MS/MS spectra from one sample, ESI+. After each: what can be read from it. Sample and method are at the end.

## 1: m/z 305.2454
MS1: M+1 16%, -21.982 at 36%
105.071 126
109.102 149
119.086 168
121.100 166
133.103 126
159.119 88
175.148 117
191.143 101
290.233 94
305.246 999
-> Tentative composition C18H34NaO2+. This ion alone may not settle the call. Eluted at 9.2 min. Energy setting: 15.

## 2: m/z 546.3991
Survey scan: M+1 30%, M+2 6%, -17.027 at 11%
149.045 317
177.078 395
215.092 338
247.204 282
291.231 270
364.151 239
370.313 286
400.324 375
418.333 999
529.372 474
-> Tentative composition C29H56NO8+. The call may need more than this one scan. Confidence 0.80. Eluted at 9.1 min. Energy setting: 15.
Annotated peaks: 529.372 = C29H53O8+ (loss of NH3) | 418.333 = C26H44NO3+ | 400.324 = C26H42NO2+ | 291.231 = C19H31O2+ | 247.204 = C17H27O+ | 215.092 = C10H15O5+ | 149.045 = C5H9O5+

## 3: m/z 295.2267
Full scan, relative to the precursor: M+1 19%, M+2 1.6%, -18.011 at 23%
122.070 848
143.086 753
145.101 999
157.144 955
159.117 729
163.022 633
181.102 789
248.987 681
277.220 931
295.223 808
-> Tentative composition C18H31O3+. Some main peaks are unassigned, so the spectrum may be mixed. Eluted at 8.2 min. Energy setting: 15.

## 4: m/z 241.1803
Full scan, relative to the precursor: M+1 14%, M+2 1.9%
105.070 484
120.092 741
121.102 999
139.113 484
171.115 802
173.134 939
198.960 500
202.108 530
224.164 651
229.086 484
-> Fragments with one fitting formula: 139.113 C9H15O+, 121.102 C9H13+. Eluted at 9.6 min. Energy setting: 15.

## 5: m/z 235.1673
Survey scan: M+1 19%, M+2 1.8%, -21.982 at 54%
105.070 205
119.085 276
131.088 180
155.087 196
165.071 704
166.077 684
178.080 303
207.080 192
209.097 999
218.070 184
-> Fragments with one fitting formula: 105.070 C8H9+. Eluted at 7.9 min. Energy setting: 15.

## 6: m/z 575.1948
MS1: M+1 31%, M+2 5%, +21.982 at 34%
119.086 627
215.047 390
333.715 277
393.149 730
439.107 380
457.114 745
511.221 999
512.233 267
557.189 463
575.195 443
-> Fragments with one fitting formula: 119.086 C9H11+. Formula candidates: C29H37O8P2+ (score 0.28, explains 85%). Eluted at 8.6 min. Energy setting: 15.

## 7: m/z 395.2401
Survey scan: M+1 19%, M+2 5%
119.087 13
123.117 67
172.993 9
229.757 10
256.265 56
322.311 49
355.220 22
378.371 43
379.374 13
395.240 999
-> Fragments with one fitting formula: 123.117 C9H15+. Eluted at 8.2 min. Energy setting: 15.

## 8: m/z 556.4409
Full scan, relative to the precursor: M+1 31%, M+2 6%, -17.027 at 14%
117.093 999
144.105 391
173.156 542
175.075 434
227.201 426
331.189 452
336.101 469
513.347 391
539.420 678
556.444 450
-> Tentative composition C28H62NO9+. The call may need more than this one scan. Eluted at 8.9 min. Energy setting: 15.

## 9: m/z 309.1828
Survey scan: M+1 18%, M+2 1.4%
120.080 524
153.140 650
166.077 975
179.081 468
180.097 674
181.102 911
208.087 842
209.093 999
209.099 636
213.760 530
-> Unknown. Eluted at 8.4 min. Energy setting: 15.

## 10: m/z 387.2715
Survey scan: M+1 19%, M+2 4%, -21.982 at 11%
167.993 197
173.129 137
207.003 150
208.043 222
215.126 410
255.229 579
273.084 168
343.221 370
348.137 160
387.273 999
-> Mass differences fit C5H8O4 to 255.229. Eluted at 8.2 min. Energy setting: 15.

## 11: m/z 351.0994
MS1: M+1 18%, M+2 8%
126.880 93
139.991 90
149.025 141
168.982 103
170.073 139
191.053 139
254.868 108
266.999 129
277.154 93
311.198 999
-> Unassigned. Eluted at 8.7 min. Energy setting: 15.

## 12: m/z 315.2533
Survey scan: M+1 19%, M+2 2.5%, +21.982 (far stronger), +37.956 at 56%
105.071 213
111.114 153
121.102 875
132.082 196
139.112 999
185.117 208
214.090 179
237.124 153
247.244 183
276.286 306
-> Tentative composition C18H35O4+. Eluted at 9.6 min. Energy setting: 15.

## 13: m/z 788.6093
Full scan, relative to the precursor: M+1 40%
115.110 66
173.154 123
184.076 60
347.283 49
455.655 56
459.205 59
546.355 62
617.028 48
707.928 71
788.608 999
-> Unknown. Eluted at 9.7 min. Energy setting: 15.

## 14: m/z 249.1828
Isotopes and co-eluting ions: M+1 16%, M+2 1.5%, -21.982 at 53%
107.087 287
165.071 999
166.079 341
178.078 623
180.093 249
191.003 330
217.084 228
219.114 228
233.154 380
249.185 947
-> Not annotated. Eluted at 8.3 min. Energy setting: 15.

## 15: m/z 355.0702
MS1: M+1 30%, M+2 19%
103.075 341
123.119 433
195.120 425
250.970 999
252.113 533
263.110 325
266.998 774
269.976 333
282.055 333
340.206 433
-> Unknown. Eluted at 9.8 min. Energy setting: 15.

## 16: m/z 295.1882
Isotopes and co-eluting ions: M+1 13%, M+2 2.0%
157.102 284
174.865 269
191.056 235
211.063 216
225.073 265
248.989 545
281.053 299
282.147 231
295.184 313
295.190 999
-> Unassigned. Eluted at 8.9 min. Energy setting: 15.

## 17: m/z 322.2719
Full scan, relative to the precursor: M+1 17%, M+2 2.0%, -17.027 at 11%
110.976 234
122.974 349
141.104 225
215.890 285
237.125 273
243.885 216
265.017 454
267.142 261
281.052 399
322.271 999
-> Unassigned. Eluted at 8.6 min. Energy setting: 15.

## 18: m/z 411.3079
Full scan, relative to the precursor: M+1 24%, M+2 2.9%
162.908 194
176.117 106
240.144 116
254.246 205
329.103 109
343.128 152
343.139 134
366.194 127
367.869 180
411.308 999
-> Unknown. Eluted at 10.2 min. Energy setting: 15.

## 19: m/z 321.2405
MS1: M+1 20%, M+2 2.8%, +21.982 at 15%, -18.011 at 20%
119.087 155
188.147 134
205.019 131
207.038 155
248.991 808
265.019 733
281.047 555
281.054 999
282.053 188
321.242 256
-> Unassigned. Eluted at 9.2 min. Energy setting: 15.

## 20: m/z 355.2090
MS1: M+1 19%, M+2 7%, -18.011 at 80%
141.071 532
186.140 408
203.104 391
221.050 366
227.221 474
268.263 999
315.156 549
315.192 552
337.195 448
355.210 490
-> Fragments with one fitting formula: 141.071 C11H9+. Eluted at 7.9 min. Energy setting: 15.

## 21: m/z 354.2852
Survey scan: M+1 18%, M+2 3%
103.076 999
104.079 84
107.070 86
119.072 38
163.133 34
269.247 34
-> Tentative composition C17H40NO6+. Likely class: Organooxygen compounds. Confidence 0.68. Eluted at 8.1 min. Energy setting: 15.
Annotated peaks: 107.070 = C4H11O3+ | 103.076 = C5H11O2+
Structure candidates for C17H36O6 [M+NH4]+, most likely first: 50% CCCCOCCOCCOCOCCOCCOCCCC | 50% not listed

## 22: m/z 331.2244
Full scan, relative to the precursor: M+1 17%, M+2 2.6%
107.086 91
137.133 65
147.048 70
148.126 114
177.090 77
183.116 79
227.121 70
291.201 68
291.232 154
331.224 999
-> Fragments with one fitting formula: 137.133 C10H17+, 107.086 C8H11+. Formula candidates: C21H31O3+ (score 0.40, explains 67%); C19H32NaO3+ (score 0.18, explains 67%). Eluted at 9.1 min. Energy setting: 15.

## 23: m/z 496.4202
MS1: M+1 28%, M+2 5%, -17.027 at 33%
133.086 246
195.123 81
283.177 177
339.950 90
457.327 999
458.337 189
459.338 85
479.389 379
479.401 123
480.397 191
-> Likely formula C26H54O7 ([M+NH4]+, ion C26H58NO7+). Eluted at 9.9 min. Energy setting: 15.

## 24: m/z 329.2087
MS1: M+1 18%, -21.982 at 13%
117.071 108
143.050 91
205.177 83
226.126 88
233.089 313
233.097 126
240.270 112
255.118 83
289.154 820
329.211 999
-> Fragments with one fitting formula: 117.071 C9H9+. Eluted at 8.4 min. Energy setting: 15.

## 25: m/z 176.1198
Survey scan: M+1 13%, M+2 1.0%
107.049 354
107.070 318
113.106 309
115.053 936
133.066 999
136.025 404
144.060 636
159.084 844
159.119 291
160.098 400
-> Fragments with one fitting formula: 113.106 C6H13N2+. Eluted at 10.1 min. Energy setting: 15.

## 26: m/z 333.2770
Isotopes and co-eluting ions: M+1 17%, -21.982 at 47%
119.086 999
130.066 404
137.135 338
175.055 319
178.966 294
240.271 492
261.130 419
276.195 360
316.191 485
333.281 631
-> Fragments with one fitting formula: 130.066 C9H8N+, 119.086 C9H11+. Possible markers: 130.066 (indole methylene). Eluted at 9.8 min. Energy setting: 15.

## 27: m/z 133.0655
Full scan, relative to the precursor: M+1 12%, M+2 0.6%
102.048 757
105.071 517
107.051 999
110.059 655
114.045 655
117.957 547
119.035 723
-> Tentative composition C9H9O+. May be an in-source fragment. Some main peaks are unassigned, so the spectrum may be mixed. Eluted at 10.1 min. Energy setting: 15.

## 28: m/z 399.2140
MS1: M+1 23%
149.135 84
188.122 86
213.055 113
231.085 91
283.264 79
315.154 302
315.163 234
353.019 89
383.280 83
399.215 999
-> Tentative composition C22H32NaO5+. Eluted at 9.2 min. Energy setting: 15.

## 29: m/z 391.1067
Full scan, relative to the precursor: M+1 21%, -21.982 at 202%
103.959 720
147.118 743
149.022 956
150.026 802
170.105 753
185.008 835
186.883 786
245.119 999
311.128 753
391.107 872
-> The ion is C21H21NaO4P+. This ion alone may not settle the call. Eluted at 9.0 min. Energy setting: 15.

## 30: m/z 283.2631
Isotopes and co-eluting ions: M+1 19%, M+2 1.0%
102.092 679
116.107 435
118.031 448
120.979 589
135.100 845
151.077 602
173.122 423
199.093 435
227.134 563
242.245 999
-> Tentative composition C18H35O2+. The call may need more than this one scan. Some main peaks are unassigned, so the spectrum may be mixed. Eluted at 10.2 min. Energy setting: 15.

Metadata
Instrument: Waters SYNAPT G2-S
